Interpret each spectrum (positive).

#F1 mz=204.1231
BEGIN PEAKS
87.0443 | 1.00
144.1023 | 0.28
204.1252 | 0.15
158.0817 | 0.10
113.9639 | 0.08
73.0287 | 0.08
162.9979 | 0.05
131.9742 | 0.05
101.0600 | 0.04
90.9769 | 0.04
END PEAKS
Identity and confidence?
Tentative composition C9H18NO4+. RT 451 s.
Assigned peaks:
204.1252 = C9H18NO4+ (precursor)
158.0817 = C7H12NO3+ (loss of C2H6O)
144.1023 = C7H14NO2+ (loss of C2H4O2)
101.0600 = C5H9O2+
87.0443 = C4H7O2+
73.0287 = C3H5O2+

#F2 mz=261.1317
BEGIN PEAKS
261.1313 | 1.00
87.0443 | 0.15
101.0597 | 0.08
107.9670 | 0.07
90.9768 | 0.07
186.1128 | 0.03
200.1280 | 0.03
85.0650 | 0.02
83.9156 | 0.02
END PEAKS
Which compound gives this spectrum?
[M+Na]+ of C10H22O6, probably pentaethylene glycol, OCCOCCOCCOCCOCCO. Class: Organooxygen compounds. This ion alone may not settle the call. RT 459 s.
Assigned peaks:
261.1313 = C10H22NaO6+ (precursor)
101.0597 = C5H9O2+
87.0443 = C4H7O2+
85.0650 = C5H9O+

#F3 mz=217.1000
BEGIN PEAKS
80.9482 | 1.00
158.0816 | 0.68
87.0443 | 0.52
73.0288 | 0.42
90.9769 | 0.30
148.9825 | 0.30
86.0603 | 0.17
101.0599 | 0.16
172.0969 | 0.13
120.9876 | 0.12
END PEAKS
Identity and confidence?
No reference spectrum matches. No formula scored well. By mass alone: 87.0443 C4H7O2+, 86.0603 C4H8NO+, 73.0288 C3H5O2+. RT 452 s.

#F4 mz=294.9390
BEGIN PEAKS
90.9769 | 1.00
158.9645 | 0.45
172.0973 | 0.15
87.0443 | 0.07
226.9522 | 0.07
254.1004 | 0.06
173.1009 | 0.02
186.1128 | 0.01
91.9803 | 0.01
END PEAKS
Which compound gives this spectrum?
Likely inorganic or metal-containing ion. RT 454 s.

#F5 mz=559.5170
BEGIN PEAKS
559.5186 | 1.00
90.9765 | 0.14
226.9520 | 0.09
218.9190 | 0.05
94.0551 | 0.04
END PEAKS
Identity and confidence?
Ion formula C34H68N2NaO2+; adduct and structure open. This ion alone may not settle the call. RT 457 s.

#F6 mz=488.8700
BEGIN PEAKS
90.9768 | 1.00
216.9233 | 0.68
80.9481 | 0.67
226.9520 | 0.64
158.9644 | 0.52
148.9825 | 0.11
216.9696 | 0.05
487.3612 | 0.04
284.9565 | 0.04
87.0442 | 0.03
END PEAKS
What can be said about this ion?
Likely inorganic or metal-containing ion. RT 461 s.

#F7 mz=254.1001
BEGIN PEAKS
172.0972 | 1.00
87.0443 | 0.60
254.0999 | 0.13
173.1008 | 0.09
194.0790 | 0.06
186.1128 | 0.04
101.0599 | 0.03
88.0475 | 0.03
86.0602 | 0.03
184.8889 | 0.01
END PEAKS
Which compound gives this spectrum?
[M+Na]+ of C10H17NO5; best candidate, uncertain: 2-[acetyl(2-acetyloxyethyl)amino]ethyl acetate, CC(=O)OCCN(CCOC(C)=O)C(C)=O. RT 459 s.
Assigned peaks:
254.0999 = C10H17NNaO5+ (precursor)
194.0790 = C8H13NNaO3+ (loss of C2H4O2)
186.1128 = C9H16NO3+ (loss of CHNaO2)
172.0972 = C8H14NO3+ (loss of C2H3NaO2)
87.0443 = C4H7O2+
Ranked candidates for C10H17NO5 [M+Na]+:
2-[acetyl(2-acetyloxyethyl)amino]ethyl acetate, CC(=O)OCCN(CCOC(C)=O)C(C)=O (0.65)
something else (0.35)

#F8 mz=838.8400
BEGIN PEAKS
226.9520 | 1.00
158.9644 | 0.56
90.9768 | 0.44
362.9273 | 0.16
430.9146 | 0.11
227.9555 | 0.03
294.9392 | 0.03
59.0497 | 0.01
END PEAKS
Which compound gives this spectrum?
Reads as salt cluster ion (C12O12F18Na7+). This scan alone may not settle the call. RT 461 s.

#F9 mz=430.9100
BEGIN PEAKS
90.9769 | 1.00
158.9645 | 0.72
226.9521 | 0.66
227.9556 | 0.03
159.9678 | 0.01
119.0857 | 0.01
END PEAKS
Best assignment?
Likely inorganic or metal-containing ion. RT 456 s.

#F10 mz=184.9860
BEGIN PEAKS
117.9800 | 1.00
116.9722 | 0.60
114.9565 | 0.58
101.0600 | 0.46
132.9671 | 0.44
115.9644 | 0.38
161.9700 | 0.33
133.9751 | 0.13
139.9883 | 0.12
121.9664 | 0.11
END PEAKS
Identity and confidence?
Likely inorganic or metal-containing ion. RT 453 s.

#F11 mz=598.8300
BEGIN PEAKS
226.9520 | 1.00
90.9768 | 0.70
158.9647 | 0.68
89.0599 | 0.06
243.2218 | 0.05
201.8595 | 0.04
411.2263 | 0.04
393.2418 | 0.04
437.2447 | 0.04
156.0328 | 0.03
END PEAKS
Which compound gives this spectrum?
Likely inorganic or metal-containing ion. RT 451 s.

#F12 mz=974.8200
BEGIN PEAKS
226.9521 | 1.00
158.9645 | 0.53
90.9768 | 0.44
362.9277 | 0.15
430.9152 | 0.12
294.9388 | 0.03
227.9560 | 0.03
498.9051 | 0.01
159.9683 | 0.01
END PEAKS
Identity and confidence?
Reads as salt cluster ion (C14H10O24F6Na13+). RT 461 s.

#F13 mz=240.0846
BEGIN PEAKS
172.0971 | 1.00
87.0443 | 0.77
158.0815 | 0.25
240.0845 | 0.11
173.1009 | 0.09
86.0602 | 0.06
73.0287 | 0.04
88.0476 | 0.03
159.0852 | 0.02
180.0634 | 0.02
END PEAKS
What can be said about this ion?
Tentative composition C9H15NNaO5+. This ion alone may not settle the call. RT 458 s.
Assigned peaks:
240.0845 = C9H15NNaO5+ (precursor)
172.0971 = C8H14NO3+ (loss of CHNaO2)
158.0815 = C7H12NO3+ (loss of C2H3NaO2)
87.0443 = C4H7O2+
86.0602 = C4H8NO+
73.0287 = C3H5O2+

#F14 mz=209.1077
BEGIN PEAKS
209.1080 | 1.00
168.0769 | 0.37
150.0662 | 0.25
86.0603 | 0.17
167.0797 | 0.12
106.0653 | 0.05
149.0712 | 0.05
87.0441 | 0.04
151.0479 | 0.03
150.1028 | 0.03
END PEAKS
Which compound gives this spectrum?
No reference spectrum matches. No formula scored well. By mass alone: 86.0603 C4H8NO+. RT 458 s.

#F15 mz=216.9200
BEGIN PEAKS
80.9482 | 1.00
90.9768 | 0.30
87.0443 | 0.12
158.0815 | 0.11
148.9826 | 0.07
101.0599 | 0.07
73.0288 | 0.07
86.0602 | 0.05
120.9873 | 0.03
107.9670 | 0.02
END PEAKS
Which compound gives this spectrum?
Likely inorganic or metal-containing ion. This scan alone may not settle the call. RT 459 s.

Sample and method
Organism: Homo sapiens
Instrument: Q Exactive
Method: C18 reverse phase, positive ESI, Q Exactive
Material: arm skin swab
Extract: ethanol-water (9:1)
Time: day 7
Repository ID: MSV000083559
